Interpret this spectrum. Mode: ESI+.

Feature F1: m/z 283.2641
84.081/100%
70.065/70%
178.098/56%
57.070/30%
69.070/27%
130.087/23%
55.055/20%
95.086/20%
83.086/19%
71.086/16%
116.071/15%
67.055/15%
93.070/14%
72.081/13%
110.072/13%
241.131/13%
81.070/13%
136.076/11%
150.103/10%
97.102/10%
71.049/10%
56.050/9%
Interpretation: Low-mass fragments fit 97.102 C7H13+, 95.086 C7H11+, 83.086 C6H11+, 81.070 C6H9+, 72.081 C4H10N+, 71.086 C5H11+, 70.065 C4H8N+, 69.070 C5H9+, 67.055 C5H7+, 57.070 C4H9+, 56.050 C3H6N+, 55.055 C4H7+. Often a marker: 70.065 (proline immonium); isomers are possible. Formula: undetermined. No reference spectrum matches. Retention 1.0 min.

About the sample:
Organism or sample type: Mus musculus
Acquired on: Q Exactive
Run details: strain: C57BL/6J; method: Q Exactive; material: feces
Dataset: Hyperglycemic Gut Antibiotic Resilience
